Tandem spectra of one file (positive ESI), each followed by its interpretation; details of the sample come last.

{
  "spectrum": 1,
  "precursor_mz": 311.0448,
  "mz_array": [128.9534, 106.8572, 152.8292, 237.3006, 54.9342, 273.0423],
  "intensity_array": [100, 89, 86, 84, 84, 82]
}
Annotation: Reads as inorganic or metal-containing ion. The spectrum may be mixed. It comes off at 1514 s. Energy setting: 30.

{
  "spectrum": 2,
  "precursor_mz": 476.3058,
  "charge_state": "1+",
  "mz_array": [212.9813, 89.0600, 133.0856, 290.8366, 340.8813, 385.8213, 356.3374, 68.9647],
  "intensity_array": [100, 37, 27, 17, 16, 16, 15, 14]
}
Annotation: Ion formula probably C20H46NO11+. Some main peaks are unassigned, so the spectrum may be mixed. It comes off at 1510 s. Energy setting: 30.

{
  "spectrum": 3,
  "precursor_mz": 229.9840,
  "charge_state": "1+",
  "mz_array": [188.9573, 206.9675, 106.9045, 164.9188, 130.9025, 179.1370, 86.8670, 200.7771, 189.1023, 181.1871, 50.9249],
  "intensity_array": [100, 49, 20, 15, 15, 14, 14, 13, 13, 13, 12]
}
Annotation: Reads as inorganic or metal-containing ion. The spectrum may be mixed. It comes off at 1509 s. Energy setting: 30.

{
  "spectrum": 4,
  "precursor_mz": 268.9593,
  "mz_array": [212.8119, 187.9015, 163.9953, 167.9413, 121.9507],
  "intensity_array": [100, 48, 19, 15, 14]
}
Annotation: Reads as inorganic or metal-containing ion. The spectrum may be mixed. It comes off at 1509 s. Energy setting: 30.

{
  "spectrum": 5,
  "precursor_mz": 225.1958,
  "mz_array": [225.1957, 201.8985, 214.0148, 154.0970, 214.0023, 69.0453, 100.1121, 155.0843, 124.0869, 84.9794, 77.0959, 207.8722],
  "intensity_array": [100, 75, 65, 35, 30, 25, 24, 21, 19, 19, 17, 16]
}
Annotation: Low-mass fragments fit 100.1121 C6H14N+, 69.0453 C3H5N2+. No formula scored well. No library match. The spectrum may be mixed. It comes off at 1509 s. Energy setting: 30.

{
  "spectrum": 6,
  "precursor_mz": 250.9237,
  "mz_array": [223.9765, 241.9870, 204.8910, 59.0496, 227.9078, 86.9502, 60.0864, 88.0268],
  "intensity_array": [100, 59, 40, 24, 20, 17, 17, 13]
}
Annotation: Reads as inorganic or metal-containing ion. The spectrum may be mixed. It comes off at 1515 s. Energy setting: 30.

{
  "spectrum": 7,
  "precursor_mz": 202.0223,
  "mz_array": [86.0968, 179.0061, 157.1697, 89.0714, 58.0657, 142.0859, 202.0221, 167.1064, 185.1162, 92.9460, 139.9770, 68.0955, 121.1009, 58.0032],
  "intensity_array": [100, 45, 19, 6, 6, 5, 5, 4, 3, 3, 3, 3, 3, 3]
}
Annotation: No formula scored well. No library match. The spectrum may be mixed. It comes off at 1509 s. Energy setting: 30.

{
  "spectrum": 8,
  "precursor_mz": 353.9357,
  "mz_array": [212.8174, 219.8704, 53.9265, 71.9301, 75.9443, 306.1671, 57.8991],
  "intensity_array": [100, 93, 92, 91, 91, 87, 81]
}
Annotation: Reads as inorganic or metal-containing ion. It comes off at 1514 s. Energy setting: 30.

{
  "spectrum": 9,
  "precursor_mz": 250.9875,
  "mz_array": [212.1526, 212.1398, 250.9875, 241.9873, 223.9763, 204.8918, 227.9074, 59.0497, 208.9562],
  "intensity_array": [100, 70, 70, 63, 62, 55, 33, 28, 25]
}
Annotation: Neutral losses: HCN to 223.9763. No formula scored well. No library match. The spectrum may be mixed. It comes off at 1514 s. Energy setting: 30.

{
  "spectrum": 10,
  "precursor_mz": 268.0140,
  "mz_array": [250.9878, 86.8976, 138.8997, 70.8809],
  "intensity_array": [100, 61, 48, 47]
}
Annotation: Reads as inorganic or metal-containing ion. The spectrum may be mixed. It comes off at 1515 s. Energy setting: 30.

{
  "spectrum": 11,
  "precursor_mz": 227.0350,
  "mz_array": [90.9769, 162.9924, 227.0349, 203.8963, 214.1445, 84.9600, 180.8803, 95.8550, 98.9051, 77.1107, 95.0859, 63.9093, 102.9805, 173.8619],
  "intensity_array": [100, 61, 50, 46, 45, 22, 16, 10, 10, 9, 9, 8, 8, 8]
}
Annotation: Reads as inorganic or metal-containing ion. The spectrum may be mixed. It comes off at 1509 s. Energy setting: 30.

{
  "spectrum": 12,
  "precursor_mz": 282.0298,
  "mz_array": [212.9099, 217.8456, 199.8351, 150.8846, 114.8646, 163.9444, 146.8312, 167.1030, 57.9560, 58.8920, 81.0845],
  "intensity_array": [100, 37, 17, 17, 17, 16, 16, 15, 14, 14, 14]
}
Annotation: Reads as inorganic or metal-containing ion. The spectrum may be mixed. It comes off at 1512 s. Energy setting: 30.

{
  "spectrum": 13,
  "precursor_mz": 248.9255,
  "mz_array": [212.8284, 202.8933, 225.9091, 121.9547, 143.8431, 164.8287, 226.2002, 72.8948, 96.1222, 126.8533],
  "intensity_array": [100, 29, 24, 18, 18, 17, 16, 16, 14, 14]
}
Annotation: Reads as inorganic or metal-containing ion. The spectrum may be mixed. It comes off at 1512 s. Energy setting: 30.

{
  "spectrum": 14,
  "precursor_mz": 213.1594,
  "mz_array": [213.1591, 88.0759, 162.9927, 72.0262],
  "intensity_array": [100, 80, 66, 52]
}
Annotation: Ion formula probably C11H21N2O2+. The spectrum may be mixed. It comes off at 1515 s. Energy setting: 30.

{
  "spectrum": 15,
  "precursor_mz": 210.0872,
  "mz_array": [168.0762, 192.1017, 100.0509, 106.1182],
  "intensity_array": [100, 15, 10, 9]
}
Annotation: Ion formula probably C9H12N3O3+. The spectrum may be mixed. It comes off at 1512 s. Energy setting: 30.
Annotated peaks: 100.0509 = C3H6N3O+; 168.0762 = C7H10N3O2+

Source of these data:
MS platform: Thermo Q Exactive HF-X Orbitrap
Method: reversed phase C30, polarity switching
Run type: pooled QC
Sample: sample source: Plasma VLDL Fraction; material: Blood (plasma); chromatography: Reversed phase; Thermo Accucore C30 (150 x 2.1 mm, 2.6 µm)
Study: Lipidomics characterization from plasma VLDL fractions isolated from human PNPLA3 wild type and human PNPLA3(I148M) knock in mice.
